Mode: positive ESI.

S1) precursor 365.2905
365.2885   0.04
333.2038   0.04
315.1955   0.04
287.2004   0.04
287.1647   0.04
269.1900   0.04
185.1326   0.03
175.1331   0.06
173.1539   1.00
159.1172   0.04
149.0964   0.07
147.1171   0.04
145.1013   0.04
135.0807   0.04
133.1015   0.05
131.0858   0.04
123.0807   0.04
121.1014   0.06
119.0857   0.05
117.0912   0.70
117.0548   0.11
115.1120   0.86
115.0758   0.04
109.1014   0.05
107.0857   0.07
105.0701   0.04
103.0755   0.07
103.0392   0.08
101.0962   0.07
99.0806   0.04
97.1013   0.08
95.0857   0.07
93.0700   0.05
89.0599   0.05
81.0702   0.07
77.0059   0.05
Likely formula C19H40O6 ([M+H]+, ion C19H41O6+). RT = 579 s.
Annotated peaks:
- 81.0702 = C6H9+
- 89.0599 = C4H9O2+
- 93.0700 = C7H9+
- 95.0857 = C7H11+
- 97.1013 = C7H13+
- 99.0806 = C6H11O+
- 101.0962 = C6H13O+
- 103.0392 = C4H7O3+
- 103.0755 = C5H11O2+
- 105.0701 = C8H9+
- 107.0857 = C8H11+
- 109.1014 = C8H13+
- 115.1120 = C7H15O+
- 117.0548 = C5H9O3+
- 117.0912 = C6H13O2+
- 119.0857 = C9H11+
- 121.1014 = C9H13+
- 131.0858 = C10H11+
- 145.1013 = C11H13+
- 149.0964 = C10H13O+
- 159.1172 = C12H15+
- 173.1539 = C10H21O2+
- 175.1331 = C9H19O3+
- 365.2885 = precursor

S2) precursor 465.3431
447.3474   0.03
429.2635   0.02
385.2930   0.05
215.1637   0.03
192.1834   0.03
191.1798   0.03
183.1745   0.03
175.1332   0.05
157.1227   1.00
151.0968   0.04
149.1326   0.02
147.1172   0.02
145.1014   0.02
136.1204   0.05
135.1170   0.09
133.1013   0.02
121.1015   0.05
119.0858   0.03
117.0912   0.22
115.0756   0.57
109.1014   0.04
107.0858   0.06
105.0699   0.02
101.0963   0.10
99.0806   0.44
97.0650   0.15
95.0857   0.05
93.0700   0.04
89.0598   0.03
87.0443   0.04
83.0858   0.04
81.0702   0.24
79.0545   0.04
Tentative composition C24H49O8+. RT = 579 s.
Annotated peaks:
- 81.0702 = C6H9+
- 83.0858 = C6H11+
- 95.0857 = C7H11+
- 97.0650 = C6H9O+
- 99.0806 = C6H11O+
- 101.0963 = C6H13O+
- 107.0858 = C8H11+
- 115.0756 = C6H11O2+
- 117.0912 = C6H13O2+
- 121.1015 = C9H13+
- 135.1170 = C10H15+
- 157.1227 = C9H17O2+
- 175.1332 = C9H19O3+

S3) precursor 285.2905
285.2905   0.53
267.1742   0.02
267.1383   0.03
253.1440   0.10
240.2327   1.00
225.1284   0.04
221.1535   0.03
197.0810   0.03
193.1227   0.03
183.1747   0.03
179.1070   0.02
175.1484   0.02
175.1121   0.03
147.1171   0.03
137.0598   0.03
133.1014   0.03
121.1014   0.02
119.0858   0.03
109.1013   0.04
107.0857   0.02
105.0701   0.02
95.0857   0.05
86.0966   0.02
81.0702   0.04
[M+H]+ of C17H36N2O; probably N-[3-(Dimethylamino)propyl]dodecanamide, CCCCCCCCCCCC(=O)NCCCN(C)C or a near isomer. RT = 580 s.
Chance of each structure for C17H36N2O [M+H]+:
- 0.73 N-[3-(Dimethylamino)propyl]dodecanamide, CCCCCCCCCCCC(=O)NCCCN(C)C
- 0.27 not listed
Annotated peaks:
- 81.0702 = C6H9+
- 95.0857 = C7H11+
- 240.2327 = C15H30NO+ (loss of C2H7N)
- 285.2905 = precursor

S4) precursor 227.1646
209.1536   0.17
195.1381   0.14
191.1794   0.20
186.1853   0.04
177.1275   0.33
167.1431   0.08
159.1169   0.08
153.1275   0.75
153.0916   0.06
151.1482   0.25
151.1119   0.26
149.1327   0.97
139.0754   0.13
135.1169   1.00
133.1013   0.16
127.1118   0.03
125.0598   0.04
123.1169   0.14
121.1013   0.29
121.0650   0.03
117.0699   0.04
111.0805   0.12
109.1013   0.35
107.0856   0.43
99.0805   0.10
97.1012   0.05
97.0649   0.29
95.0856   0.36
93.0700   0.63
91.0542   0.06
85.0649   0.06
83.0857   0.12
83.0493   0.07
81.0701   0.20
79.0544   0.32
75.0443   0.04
[M+H]+ of C13H22O3; a weak lead is Methyl dihydrojasmonate, CCCCCC1C(=O)CCC1CC(=O)OC or something close to it. RT = 582 s.
Chance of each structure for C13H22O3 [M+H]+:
- 0.44 Methyl dihydrojasmonate, CCCCCC1C(=O)CCC1CC(=O)OC
- 0.56 not listed
Annotated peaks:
- 75.0443 = C3H7O2+
- 79.0544 = C6H7+
- 81.0701 = C6H9+
- 83.0493 = C5H7O+
- 83.0857 = C6H11+
- 85.0649 = C5H9O+
- 91.0542 = C7H7+
- 93.0700 = C7H9+
- 95.0856 = C7H11+
- 97.0649 = C6H9O+
- 97.1012 = C7H13+
- 99.0805 = C6H11O+
- 107.0856 = C8H11+
- 109.1013 = C8H13+
- 111.0805 = C7H11O+
- 121.1013 = C9H13+
- 123.1169 = C9H15+
- 135.1169 = C10H15+ (loss of C3H8O3)
- 139.0754 = C8H11O2+ (loss of C5H12O)
- 149.1327 = C11H17+ (loss of C2H6O3)
- 151.1119 = C10H15O+ (loss of C3H8O2)
- 151.1482 = C11H19+ (loss of C2H4O3)
- 153.0916 = C9H13O2+ (loss of C4H10O)
- 153.1275 = C10H17O+ (loss of C3H6O2)
- 159.1169 = C12H15+ (loss of CH8O3)
- 167.1431 = C11H19O+ (loss of C2H4O2)
- 177.1275 = C12H17O+ (loss of CH6O2)
- 195.1381 = C12H19O2+ (loss of CH4O)
- 209.1536 = C13H21O2+ (loss of H2O)

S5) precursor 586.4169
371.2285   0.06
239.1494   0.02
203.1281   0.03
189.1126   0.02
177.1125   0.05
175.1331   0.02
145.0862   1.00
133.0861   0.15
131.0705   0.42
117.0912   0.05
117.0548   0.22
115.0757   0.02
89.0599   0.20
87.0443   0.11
Likely formula C28H56O11 ([M+NH4]+, ion C28H60NO11+). RT = 583 s.
Annotated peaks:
- 87.0443 = C4H7O2+
- 89.0599 = C4H9O2+
- 117.0548 = C5H9O3+
- 117.0912 = C6H13O2+
- 131.0705 = C6H11O3+
- 145.0862 = C7H13O3+
- 177.1125 = C8H17O4+
- 371.2285 = C16H35O9+

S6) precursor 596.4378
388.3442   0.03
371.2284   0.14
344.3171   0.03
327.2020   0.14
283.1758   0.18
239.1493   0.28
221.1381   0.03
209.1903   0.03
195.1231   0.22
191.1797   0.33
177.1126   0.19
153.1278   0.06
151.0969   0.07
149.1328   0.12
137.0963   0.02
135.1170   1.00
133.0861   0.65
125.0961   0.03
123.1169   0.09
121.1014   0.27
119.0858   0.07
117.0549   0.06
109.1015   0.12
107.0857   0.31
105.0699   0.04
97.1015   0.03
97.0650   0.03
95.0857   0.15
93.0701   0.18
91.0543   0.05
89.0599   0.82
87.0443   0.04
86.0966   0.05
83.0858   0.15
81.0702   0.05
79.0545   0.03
Tentative composition C30H62NO10+. RT = 584 s.
Annotated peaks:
- 81.0702 = C6H9+
- 83.0858 = C6H11+
- 87.0443 = C4H7O2+
- 89.0599 = C4H9O2+
- 91.0543 = C7H7+
- 93.0701 = C7H9+
- 95.0857 = C7H11+
- 105.0699 = C8H9+
- 107.0857 = C8H11+
- 109.1015 = C8H13+
- 117.0549 = C5H9O3+
- 119.0858 = C9H11+
- 121.1014 = C9H13+
- 123.1169 = C9H15+
- 135.1170 = C10H15+
- 149.1328 = C11H17+
- 151.0969 = C6H15O4+
- 153.1278 = C10H17O+
- 177.1126 = C8H17O4+
- 191.1797 = C14H23+
- 195.1231 = C8H19O5+
- 239.1493 = C10H23O6+
- 283.1758 = C12H27O7+
- 327.2020 = C14H31O8+
- 371.2284 = C16H35O9+

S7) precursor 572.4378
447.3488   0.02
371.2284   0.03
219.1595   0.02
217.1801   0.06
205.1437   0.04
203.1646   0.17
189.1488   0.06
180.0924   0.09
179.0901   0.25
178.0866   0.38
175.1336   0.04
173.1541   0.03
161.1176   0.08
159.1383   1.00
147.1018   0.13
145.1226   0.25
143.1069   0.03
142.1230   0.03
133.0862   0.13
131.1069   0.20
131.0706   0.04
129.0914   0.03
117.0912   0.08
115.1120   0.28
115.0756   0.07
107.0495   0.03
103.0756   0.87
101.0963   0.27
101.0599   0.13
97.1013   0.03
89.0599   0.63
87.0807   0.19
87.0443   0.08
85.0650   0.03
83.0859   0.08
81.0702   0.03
Tentative composition C28H62NO10+. Class: Organooxygen compounds. RT = 585 s.
Annotated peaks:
- 83.0859 = C6H11+
- 87.0443 = C4H7O2+
- 87.0807 = C5H11O+
- 89.0599 = C4H9O2+
- 101.0599 = C5H9O2+
- 101.0963 = C6H13O+
- 103.0756 = C5H11O2+
- 115.0756 = C6H11O2+
- 115.1120 = C7H15O+
- 117.0912 = C6H13O2+
- 131.1069 = C7H15O2+
- 145.1226 = C8H17O2+
- 147.1018 = C7H15O3+
- 159.1383 = C9H19O2+
- 161.1176 = C8H17O3+
- 178.0866 = C10H12NO2+
- 189.1488 = C10H21O3+
- 203.1646 = C11H23O3+
- 205.1437 = C10H21O4+
- 217.1801 = C12H25O3+

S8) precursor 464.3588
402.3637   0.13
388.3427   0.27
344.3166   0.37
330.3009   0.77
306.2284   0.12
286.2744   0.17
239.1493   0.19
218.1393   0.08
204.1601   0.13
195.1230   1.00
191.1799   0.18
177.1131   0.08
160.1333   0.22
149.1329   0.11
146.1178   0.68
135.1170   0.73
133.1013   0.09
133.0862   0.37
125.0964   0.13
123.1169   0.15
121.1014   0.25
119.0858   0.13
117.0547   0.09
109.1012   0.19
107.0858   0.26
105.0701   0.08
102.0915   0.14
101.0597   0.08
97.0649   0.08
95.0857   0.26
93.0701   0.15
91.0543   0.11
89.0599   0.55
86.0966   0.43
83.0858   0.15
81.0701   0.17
Tentative composition C24H50NO7+. RT = 587 s.
Annotated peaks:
- 81.0701 = C6H9+
- 83.0858 = C6H11+
- 86.0966 = C5H12N+
- 91.0543 = C7H7+
- 93.0701 = C7H9+
- 95.0857 = C7H11+
- 97.0649 = C6H9O+
- 101.0597 = C5H9O2+
- 102.0915 = C5H12NO+
- 105.0701 = C8H9+
- 107.0858 = C8H11+
- 109.1012 = C8H13+
- 117.0547 = C5H9O3+
- 119.0858 = C9H11+
- 121.1014 = C9H13+
- 123.1169 = C9H15+
- 125.0964 = C8H13O+
- 135.1170 = C10H15+
- 146.1178 = C7H16NO2+
- 149.1329 = C11H17+
- 160.1333 = C8H18NO2+
- 191.1799 = C14H23+
- 195.1230 = C8H19O5+
- 204.1601 = C10H22NO3+
- 218.1393 = C10H20NO4+
- 239.1493 = C10H23O6+
- 286.2744 = C17H36NO2+
- 306.2284 = C15H32NO5+
- 330.3009 = C19H40NO3+
- 344.3166 = C20H42NO3+
- 388.3427 = C22H46NO4+ (loss of C2H4O3)

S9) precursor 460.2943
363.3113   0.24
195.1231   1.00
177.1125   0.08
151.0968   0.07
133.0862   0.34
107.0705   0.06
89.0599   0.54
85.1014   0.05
[M+NH4]+ of C20H42O8S; probably CCCCCCCCCCCCOCCOCCOCCOCCOS(=O)(=O)O or a near isomer. Class: Organic sulfuric acids and derivatives. RT = 588 s.
Chance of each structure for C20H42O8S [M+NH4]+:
- 0.74 CCCCCCCCCCCCOCCOCCOCCOCCOS(=O)(=O)O
- 0.26 not listed
Annotated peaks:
- 85.1014 = C6H13+
- 89.0599 = C4H9O2+
- 107.0705 = C4H11O3+
- 151.0968 = C6H15O4+
- 177.1125 = C8H17O4+
- 195.1231 = C8H19O5+
- 363.3113 = C20H43O5+ (loss of H3NO3S)

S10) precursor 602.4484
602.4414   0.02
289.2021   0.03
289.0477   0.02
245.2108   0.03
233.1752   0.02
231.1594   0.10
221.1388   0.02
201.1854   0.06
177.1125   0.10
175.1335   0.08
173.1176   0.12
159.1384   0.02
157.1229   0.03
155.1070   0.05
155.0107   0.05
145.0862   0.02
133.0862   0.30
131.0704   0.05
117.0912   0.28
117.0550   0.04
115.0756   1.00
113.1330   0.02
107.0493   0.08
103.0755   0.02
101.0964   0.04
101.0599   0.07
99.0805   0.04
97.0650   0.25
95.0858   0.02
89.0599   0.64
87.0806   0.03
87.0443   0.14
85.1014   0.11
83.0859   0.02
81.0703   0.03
Tentative composition C29H64NO11+. RT = 588 s.
Chance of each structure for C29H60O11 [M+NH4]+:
- 0.06 CC(O)COC(C)COC(C)COC(C)COC(C)COC(C)COC(C)COC(C)COC(C)COCCO (in silico)
- 0.05 CC(CO)OCC(C)OCC(C)OCC(C)OCC(C)OCC(C)OCC(C)OCC(C)OCC(C)OCCO (in silico)
- 0.04 CCOCC(O)COC(C)COC(C)COC(C)COC(C)COC(C)COC(C)COC(C)COC(C)CO
- 0.03 CC(O)COC(C)COC(C)COC(C)COC(C)COC(C)COC(C)COC(C)COC(C)COC(C)O (in silico)
- 0.82 not listed
Annotated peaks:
- 85.1014 = C6H13+
- 87.0443 = C4H7O2+
- 89.0599 = C4H9O2+
- 97.0650 = C6H9O+
- 99.0805 = C6H11O+
- 101.0599 = C5H9O2+
- 101.0964 = C6H13O+
- 107.0493 = C7H7O+
- 115.0756 = C6H11O2+
- 117.0912 = C6H13O2+
- 131.0704 = C6H11O3+
- 155.1070 = C9H15O2+
- 173.1176 = C9H17O3+
- 175.1335 = C9H19O3+
- 177.1125 = C8H17O4+
- 201.1854 = C12H25O2+
- 231.1594 = C12H23O4+
- 602.4414 = precursor

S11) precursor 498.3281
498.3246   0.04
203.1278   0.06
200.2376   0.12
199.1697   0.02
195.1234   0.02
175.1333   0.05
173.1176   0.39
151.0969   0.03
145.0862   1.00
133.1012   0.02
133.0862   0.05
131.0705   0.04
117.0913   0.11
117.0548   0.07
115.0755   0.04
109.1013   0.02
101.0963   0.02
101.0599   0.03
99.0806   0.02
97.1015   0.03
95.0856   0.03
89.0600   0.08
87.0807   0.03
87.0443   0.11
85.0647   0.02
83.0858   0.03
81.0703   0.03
Likely formula C23H44O10 ([M+NH4]+, ion C23H48NO10+). RT = 590 s.
Annotated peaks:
- 87.0443 = C4H7O2+
- 89.0600 = C4H9O2+
- 115.0755 = C6H11O2+
- 117.0548 = C5H9O3+
- 117.0913 = C6H13O2+
- 131.0705 = C6H11O3+
- 145.0862 = C7H13O3+
- 173.1176 = C9H17O3+
- 175.1333 = C9H19O3+
- 200.2376 = C13H30N+
- 203.1278 = C10H19O4+
- 498.3246 = precursor

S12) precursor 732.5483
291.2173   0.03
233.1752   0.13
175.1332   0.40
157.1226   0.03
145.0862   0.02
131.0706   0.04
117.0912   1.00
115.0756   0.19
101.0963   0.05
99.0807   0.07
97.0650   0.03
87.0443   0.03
[M+NH4]+ of C36H74O13, probably PPG (12), CC(O)COC(C)COC(C)COC(C)COC(C)COC(C)COC(C)COC(C)COC(C)COC(C)COC(C)COC(C)CO. Class: Organooxygen compounds. RT = 590 s.
Chance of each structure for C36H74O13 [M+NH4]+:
- 0.89 PPG (12), CC(O)COC(C)COC(C)COC(C)COC(C)COC(C)COC(C)COC(C)COC(C)COC(C)COC(C)COC(C)CO
- 0.11 not listed
Annotated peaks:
- 99.0807 = C6H11O+
- 101.0963 = C6H13O+
- 115.0756 = C6H11O2+
- 117.0912 = C6H13O2+
- 175.1332 = C9H19O3+
- 233.1752 = C12H25O4+

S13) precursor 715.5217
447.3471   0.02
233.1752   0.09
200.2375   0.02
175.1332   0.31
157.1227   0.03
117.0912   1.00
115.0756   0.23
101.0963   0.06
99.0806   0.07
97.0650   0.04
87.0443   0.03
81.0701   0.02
[M+H]+ of C36H74O13; best candidate, uncertain: PPG (12), CC(O)COC(C)COC(C)COC(C)COC(C)COC(C)COC(C)COC(C)COC(C)COC(C)COC(C)COC(C)CO. Class: Organooxygen compounds. RT = 590 s.
Chance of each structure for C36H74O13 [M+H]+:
- 0.69 PPG (12), CC(O)COC(C)COC(C)COC(C)COC(C)COC(C)COC(C)COC(C)COC(C)COC(C)COC(C)COC(C)CO
- 0.31 not listed
Annotated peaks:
- 97.0650 = C6H9O+
- 99.0806 = C6H11O+
- 101.0963 = C6H13O+
- 115.0756 = C6H11O2+
- 117.0912 = C6H13O2+
- 175.1332 = C9H19O3+
- 233.1752 = C12H25O4+

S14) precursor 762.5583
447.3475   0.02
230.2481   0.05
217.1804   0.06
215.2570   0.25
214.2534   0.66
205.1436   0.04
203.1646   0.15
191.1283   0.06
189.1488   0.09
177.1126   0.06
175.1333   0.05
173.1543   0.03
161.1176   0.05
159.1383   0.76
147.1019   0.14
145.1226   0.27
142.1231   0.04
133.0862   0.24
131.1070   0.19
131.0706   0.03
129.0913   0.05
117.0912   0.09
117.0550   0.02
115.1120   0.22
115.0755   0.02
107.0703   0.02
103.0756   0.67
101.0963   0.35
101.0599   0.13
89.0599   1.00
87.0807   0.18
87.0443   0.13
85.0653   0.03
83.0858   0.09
Tentative composition C37H80NO14+. RT = 593 s.
Annotated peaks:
- 83.0858 = C6H11+
- 87.0443 = C4H7O2+
- 87.0807 = C5H11O+
- 89.0599 = C4H9O2+
- 101.0599 = C5H9O2+
- 101.0963 = C6H13O+
- 103.0756 = C5H11O2+
- 115.1120 = C7H15O+
- 117.0912 = C6H13O2+
- 129.0913 = C7H13O2+
- 131.1070 = C7H15O2+
- 145.1226 = C8H17O2+
- 147.1019 = C7H15O3+
- 159.1383 = C9H19O2+
- 161.1176 = C8H17O3+
- 175.1333 = C9H19O3+
- 177.1126 = C8H17O4+
- 189.1488 = C10H21O3+
- 191.1283 = C9H19O4+
- 203.1646 = C11H23O3+
- 214.2534 = C14H32N+
- 217.1804 = C12H25O3+
- 230.2481 = C14H32NO+

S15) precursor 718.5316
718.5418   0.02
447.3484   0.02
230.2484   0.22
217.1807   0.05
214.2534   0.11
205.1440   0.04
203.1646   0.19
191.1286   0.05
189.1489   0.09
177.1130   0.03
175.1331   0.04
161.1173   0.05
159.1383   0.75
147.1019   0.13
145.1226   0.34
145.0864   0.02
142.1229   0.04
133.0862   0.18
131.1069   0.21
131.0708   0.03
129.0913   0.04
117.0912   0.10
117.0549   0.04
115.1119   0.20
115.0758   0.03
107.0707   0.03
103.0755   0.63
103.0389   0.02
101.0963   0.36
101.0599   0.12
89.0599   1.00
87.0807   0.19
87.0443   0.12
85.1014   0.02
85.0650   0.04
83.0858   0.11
Tentative composition C35H76NO13+. Class: Organooxygen compounds. RT = 595 s.
Annotated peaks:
- 83.0858 = C6H11+
- 87.0443 = C4H7O2+
- 87.0807 = C5H11O+
- 89.0599 = C4H9O2+
- 101.0599 = C5H9O2+
- 101.0963 = C6H13O+
- 103.0755 = C5H11O2+
- 115.1119 = C7H15O+
- 117.0549 = C5H9O3+
- 117.0912 = C6H13O2+
- 129.0913 = C7H13O2+
- 131.1069 = C7H15O2+
- 145.1226 = C8H17O2+
- 147.1019 = C7H15O3+
- 159.1383 = C9H19O2+
- 161.1173 = C8H17O3+
- 189.1489 = C10H21O3+
- 191.1286 = C9H19O4+
- 203.1646 = C11H23O3+
- 214.2534 = C14H32N+
- 217.1807 = C12H25O3+
- 230.2484 = C14H32NO+

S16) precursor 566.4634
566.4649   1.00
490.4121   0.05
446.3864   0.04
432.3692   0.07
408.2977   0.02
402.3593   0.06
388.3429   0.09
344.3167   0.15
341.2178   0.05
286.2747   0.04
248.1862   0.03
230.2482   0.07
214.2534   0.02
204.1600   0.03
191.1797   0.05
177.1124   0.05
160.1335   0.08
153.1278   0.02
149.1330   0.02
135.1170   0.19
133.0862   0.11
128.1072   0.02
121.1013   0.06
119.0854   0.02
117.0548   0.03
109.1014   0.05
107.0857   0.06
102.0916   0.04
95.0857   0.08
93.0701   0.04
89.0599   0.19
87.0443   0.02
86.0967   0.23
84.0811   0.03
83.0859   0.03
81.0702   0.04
Tentative composition C30H64NO8+. The call may need more than this one scan. RT = 595 s.
Annotated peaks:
- 81.0702 = C6H9+
- 83.0859 = C6H11+
- 87.0443 = C4H7O2+
- 93.0701 = C7H9+
- 95.0857 = C7H11+
- 107.0857 = C8H11+
- 109.1014 = C8H13+
- 117.0548 = C5H9O3+
- 119.0854 = C9H11+
- 121.1013 = C9H13+
- 135.1170 = C10H15+
- 149.1330 = C11H17+
- 153.1278 = C10H17O+
- 160.1335 = C8H18NO2+
- 191.1797 = C14H23+
- 204.1600 = C10H22NO3+
- 214.2534 = C14H32N+
- 230.2482 = C14H32NO+
- 248.1862 = C12H26NO4+
- 286.2747 = C17H36NO2+
- 341.2178 = C15H33O8+
- 344.3167 = C20H42NO3+
- 388.3429 = C22H46NO4+
- 402.3593 = C23H48NO4+
- 432.3692 = C24H50NO5+
- 490.4121 = C27H56NO6+ (loss of C3H8O2)
- 566.4649 = precursor

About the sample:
Source given for the study: environmental samples
Mass spectrometer: Q Exactive
Study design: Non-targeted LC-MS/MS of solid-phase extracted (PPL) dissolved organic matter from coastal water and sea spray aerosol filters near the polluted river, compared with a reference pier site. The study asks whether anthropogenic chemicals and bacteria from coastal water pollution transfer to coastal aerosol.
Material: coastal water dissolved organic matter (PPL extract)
Data set: IB Spray-Bio-DOM 2019 - Non-targted Metabolomics from Seaspray-Aerosol and River and Ocean DOM
Keywords: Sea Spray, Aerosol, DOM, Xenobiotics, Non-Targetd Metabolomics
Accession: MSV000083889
